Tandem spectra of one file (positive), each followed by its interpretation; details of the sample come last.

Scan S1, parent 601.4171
466.3267 7 C25H44N3O5+ (loss of C5H13NO3)
420.3222 23 C24H42N3O3+ (loss of C6H15NO5)
354.2470 5
353.2435 65 C19H33N2O4+
336.2362 11
335.2328 100 C19H31N2O3+
309.2175 8 C17H29N2O3+
270.2065 7 C15H28NO3+
252.1958 9 C15H26NO2+
231.1705 6 C11H23N2O3+
215.1391 21 C10H19N2O3+
187.1441 39 C9H19N2O2+
167.0816 6 C8H11N2O2+
101.0598 6 C5H9O2+
Likely formula C30H56N4O8 ([M+H]+, ion C30H57N4O8+). (p = 0.83). RT 6.8 min.

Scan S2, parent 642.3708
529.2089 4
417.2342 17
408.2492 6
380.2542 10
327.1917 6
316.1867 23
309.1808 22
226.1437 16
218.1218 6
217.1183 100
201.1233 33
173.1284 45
By mass alone: 173.1284 C8H17N2O2+. Formula candidates: C30H52N5O10+, score 0.16. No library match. RT 5.4 min.

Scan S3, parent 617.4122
529.2999 6
482.3223 8
436.3173 21 C26H44O5+•
370.2418 7
369.2384 64 C19H33N2O5+
352.2318 8
351.2278 100 C19H31N2O4+
325.2120 11 C17H29N2O4+
286.2016 9 C15H28NO4+
268.1907 31 C15H26NO3+
258.2061 7 C14H28NO3+
215.1391 25 C10H19N2O3+
187.1441 33 C9H19N2O2+
167.0814 8 C8H11N2O2+
Tentative composition C35H57N2O7+. Another ion of the same compound would help confirm this. (p = 0.62). RT 5.8 min.

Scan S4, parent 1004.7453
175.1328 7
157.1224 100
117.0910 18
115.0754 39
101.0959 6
By mass alone: 157.1224 C9H17O2+, 117.0910 C6H13O2+, 115.0754 C6H11O2+, 101.0959 C6H13O+. No confident formula. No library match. RT 8.5 min.

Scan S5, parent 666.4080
596.3333 9
595.3312 54 C29H47N4O9+ (loss of C4H9N)
404.2905 13 C23H38N3O3+
333.2171 26 C19H29N2O3+
330.2023 15 C15H28N3O5+
319.2015 26 C18H27N2O3+
316.1861 13 C14H26N3O5+
285.1811 9 C14H25N2O4+
231.1340 41 C10H19N2O4+
217.1183 100 C9H17N2O4+
215.1390 10 C10H19N2O3+
201.1234 15
187.1441 25 C9H19N2O2+
173.1286 21 C8H17N2O2+
Tentative composition C33H56N5O9+. Another ion of the same compound would help confirm this. (p = 0.77). RT 5.3 min.

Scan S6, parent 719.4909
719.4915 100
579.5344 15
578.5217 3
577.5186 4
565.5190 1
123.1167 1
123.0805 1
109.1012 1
Tentative composition C42H71O7S+. RT 7.7 min.

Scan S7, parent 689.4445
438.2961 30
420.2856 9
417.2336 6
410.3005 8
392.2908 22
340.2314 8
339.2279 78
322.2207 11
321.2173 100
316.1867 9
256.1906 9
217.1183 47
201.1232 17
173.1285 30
By mass alone: 173.1285 C8H17N2O2+. No confident formula. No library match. RT 6.2 min.

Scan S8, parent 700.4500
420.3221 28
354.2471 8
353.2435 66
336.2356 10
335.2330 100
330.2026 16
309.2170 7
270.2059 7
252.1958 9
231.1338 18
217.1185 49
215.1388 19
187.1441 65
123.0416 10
No confident formula. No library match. RT 6.8 min.

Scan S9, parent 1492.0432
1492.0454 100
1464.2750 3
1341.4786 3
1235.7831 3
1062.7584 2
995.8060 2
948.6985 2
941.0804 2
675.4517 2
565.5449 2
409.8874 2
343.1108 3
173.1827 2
Tentative composition C75H152NaO26+. Another ion of the same compound would help confirm this. RT 9.0 min.

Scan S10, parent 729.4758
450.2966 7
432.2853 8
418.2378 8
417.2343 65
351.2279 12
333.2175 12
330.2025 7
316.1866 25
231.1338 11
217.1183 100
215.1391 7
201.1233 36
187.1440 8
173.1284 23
By mass alone: 173.1284 C8H17N2O2+. Formula candidates: C35H65N6O10+, score 0.09. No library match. RT 5.6 min.

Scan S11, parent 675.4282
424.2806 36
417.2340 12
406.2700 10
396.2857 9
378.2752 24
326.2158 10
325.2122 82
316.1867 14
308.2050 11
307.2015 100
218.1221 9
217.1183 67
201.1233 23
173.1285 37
By mass alone: 173.1285 C8H17N2O2+. Formula candidates: C31H59N6O10+, score 0.09. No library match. RT 5.8 min.

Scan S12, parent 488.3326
452.3117 34 C24H42N3O5+ (loss of 2 H2O)
406.3057 7 C23H40N3O3+ (loss of CH6O4)
335.2324 7
298.1761 19 C14H24N3O4+ (loss of C10H22O3)
284.1603 36 C13H22N3O4+
252.1957 11 C15H26NO2+
242.2113 11 C14H28NO2+
233.1495 41 C10H21N2O4+
219.1339 100 C9H19N2O4+
215.1391 14 C10H19N2O3+
201.1233 28
173.1284 17 C8H17N2O2+
132.1019 10 C6H14NO2+
118.0862 14 C5H12NO2+
Tentative composition C24H46N3O7+. (p = 0.67). RT 6.1 min.

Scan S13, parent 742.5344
742.5425 5 C39H78NNaO8P+ precursor
699.4938 17 C37H73NaO8P+ (loss of C2H5N)
602.5200 14
601.5165 67 C37H70NaO4+ (loss of C2H8NO4P)
587.4996 4 C36H68NaO4+ (loss of C3H10NO4P)
580.5380 14
579.5345 54
415.2221 5 C19H37NaO6P+
164.0083 100 C2H8NNaO4P+
120.9661 42
Tentatively the lipid PE 34:0 (C39H78NO8P, [M+Na]+). (p = 0.57). RT 10.7 min.

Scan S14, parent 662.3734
662.3736 100 C31H53N5NaO9+ precursor
644.3625 1 C31H51N5NaO8+ (loss of H2O)
618.3455 4 C29H49N5NaO8+ (loss of C2H4O)
600.3343 1 C29H47N5NaO7+ (loss of C2H6O2)
592.3385 2
591.3364 14
574.3213 1
547.3470 1
547.3092 1 C26H44N4NaO7+ (loss of C5H9NO2)
463.2891 1
123.0804 1 C8H11O+
123.0416 1 C5H8NaO2+
Likely formula C31H53N5O9 ([M+Na]+, ion C31H53N5NaO9+). (p = 0.80). RT 6.6 min.

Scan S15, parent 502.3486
467.3307 5
466.3279 23 C25H44N3O5+ (loss of 2 H2O)
420.3229 5 C24H42N3O3+ (loss of CH6O4)
353.2436 7 C19H33N2O4+ (loss of C6H15NO3)
335.2328 6
298.1761 43 C14H24N3O4+
252.1957 12 C15H26NO2+
252.1706 6 C13H22N3O2+
242.2112 10 C14H28NO2+
234.1535 7
233.1496 100 C10H21N2O4+
215.1390 33 C10H19N2O3+
187.1440 22 C9H19N2O2+
132.1019 26 C6H14NO2+
Tentative composition C25H48N3O7+. (p = 0.84). RT 6.5 min.

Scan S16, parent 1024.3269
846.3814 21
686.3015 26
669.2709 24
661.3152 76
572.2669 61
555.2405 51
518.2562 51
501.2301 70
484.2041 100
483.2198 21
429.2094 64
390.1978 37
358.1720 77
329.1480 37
No confident formula. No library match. RT 5.4 min.

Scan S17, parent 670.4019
408.2856 12 C22H38N3O4+
355.2226 8 C18H31N2O5+
337.2121 32 C18H29N2O4+
330.2021 8 C15H28N3O5+
323.1964 8 C17H27N2O4+
316.1866 17 C14H26N3O5+
271.1651 6 C13H23N2O4+
254.1749 16 C14H24NO3+
217.1183 100 C9H17N2O4+
215.1390 10 C10H19N2O3+
201.1232 15
187.1440 19 C9H19N2O2+
173.1284 20 C8H17N2O2+
167.0815 7 C8H11N2O2+
Tentative composition C32H56N5O10+. (p = 0.75). RT 6.1 min.

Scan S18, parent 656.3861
422.2646 7 C22H36N3O5+
417.2344 7 C18H33N4O7+
394.2699 12 C21H36N3O4+
341.2071 9 C17H29N2O5+
323.1965 45 C17H27N2O4+
316.1866 20 C14H26N3O5+
305.1859 9 C17H25N2O3+
271.1651 9 C13H23N2O4+
240.1593 19 C13H22NO3+
217.1183 100 C9H17N2O4+
201.1233 18
183.1129 6 C9H15N2O2+
173.1285 30 C8H17N2O2+
167.0815 9 C8H11N2O2+
Likely formula C31H53N5O10 ([M+H]+, ion C31H54N5O10+). (p = 0.85). RT 5.6 min.

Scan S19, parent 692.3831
692.3842 100 C32H55N5NaO10+ precursor
674.3735 7 C32H53N5NaO9+ (loss of H2O)
622.3508 1
621.3472 7
579.2840 3
578.2792 15 C25H41N5NaO9+ (loss of C7H14O)
577.3589 1
565.2670 3
564.2636 16 C24H39N5NaO9+ (loss of C8H16O)
534.2523 2 C23H37N5NaO8+ (loss of C9H18O2)
520.2377 2 C22H35N5NaO8+ (loss of C10H20O2)
507.2431 3
493.2265 4 C21H34N4NaO8+ (loss of C11H21NO2)
123.0805 2 C8H11O+
Tentative composition C32H55N5NaO10+. Another ion of the same compound would help confirm this. (p = 0.74). RT 6.1 min.

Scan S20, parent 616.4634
406.3061 9
353.2426 7
349.2121 13
335.2330 26
233.1749 16 C12H25O4+
201.1235 7
175.1327 46 C9H19O3+
173.1287 12
167.0813 10
123.0803 19 C8H11O+
117.0910 100 C6H13O2+
115.0753 30 C6H11O2+
113.0597 6 C6H9O2+
101.0598 9 C5H9O2+
[M+NH4]+ of C30H62O11; a weak lead is PPG (10), CC(O)COC(C)COC(C)COC(C)COC(C)COC(C)COC(C)COC(C)COC(C)COC(C)CO or something close to it. (p = 0.58). RT 6.1 min.
Ranked candidates for C30H62O11 [M+NH4]+: PPG (10), CC(O)COC(C)COC(C)COC(C)COC(C)COC(C)COC(C)COC(C)COC(C)COC(C)CO: 14% | not listed: 86%

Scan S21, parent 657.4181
431.2502 6 C19H35N4O7+
417.2343 10 C18H33N4O7+
406.2701 18 C22H36N3O4+
378.2751 15 C21H36N3O3+
330.2022 5 C15H28N3O5+
325.2121 12
316.1866 27 C14H26N3O5+
307.2015 40 C17H27N2O3+
293.1859 9 C16H25N2O3+
271.1652 7 C13H23N2O4+
231.1339 16 C10H19N2O4+
217.1183 100 C9H17N2O4+
201.1233 19
173.1285 18 C8H17N2O2+
Likely formula C31H53N5O9 ([M+NH4]+, ion C31H57N6O9+). Another ion of the same compound would help confirm this. (p = 0.75). RT 6.6 min.

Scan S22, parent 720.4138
720.4154 100 C34H59N5NaO10+ precursor
702.4059 4 C34H57N5NaO9+ (loss of H2O)
649.3778 3
579.5345 2
468.3077 3
422.3017 2
356.2259 4
355.2226 16 C18H31N2O5+
338.2155 4
337.2121 13 C18H29N2O4+
254.1747 3 C14H24NO3+
217.1183 6 C9H17N2O4+
215.1389 4 C10H19N2O3+
187.1440 4 C9H19N2O2+
Likely formula C34H59N5O10 ([M+Na]+, ion C34H59N5NaO10+). Another ion of the same compound would help confirm this. (p = 0.84). RT 5.7 min.

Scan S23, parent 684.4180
431.2503 15 C19H35N4O7+
408.2857 10 C22H38N3O4+
355.2220 12 C18H31N2O5+
337.2121 37 C18H29N2O4+
330.2024 31 C15H28N3O5+
285.1814 9 C14H25N2O4+
254.1752 24 C14H24NO3+
231.1340 100 C10H19N2O4+
217.1184 78 C9H17N2O4+
215.1393 17 C10H19N2O3+
201.1234 11
187.1441 31 C9H19N2O2+
173.1284 19 C8H17N2O2+
167.0813 9 C8H11N2O2+
Tentative composition C33H58N5O10+. (p = 0.66). RT 6.4 min.

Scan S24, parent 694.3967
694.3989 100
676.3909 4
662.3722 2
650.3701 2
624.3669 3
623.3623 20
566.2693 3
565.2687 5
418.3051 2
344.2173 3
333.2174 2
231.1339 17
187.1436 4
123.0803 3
By mass alone: 123.0803 C8H11O+. No confident formula. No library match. RT 6.1 min.

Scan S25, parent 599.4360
287.1390 20
233.1748 6 C12H25O4+
175.1329 36 C9H19O3+
123.0806 6 C8H11O+
118.0943 5
117.0910 100 C6H13O2+
115.0754 18 C6H11O2+
113.0596 9 C6H9O2+
109.0648 5 C7H9O+
[M+H]+ of C30H62O11; probably PPG (10), CC(O)COC(C)COC(C)COC(C)COC(C)COC(C)COC(C)COC(C)COC(C)COC(C)CO or a near isomer. Class: Organooxygen compounds. (p = 0.87). RT 6.0 min.
Ranked candidates for C30H62O11 [M+H]+: PPG (10), CC(O)COC(C)COC(C)COC(C)COC(C)COC(C)COC(C)COC(C)COC(C)COC(C)CO: 50% | not listed: 50%

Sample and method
Organism or sample type: Streptomyces sp.
MS platform: Q Exactive
Method: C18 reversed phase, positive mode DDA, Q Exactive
Material: culture extract
Medium: ISP-2 agar
Extract: methanol
Time: 14 days
Study: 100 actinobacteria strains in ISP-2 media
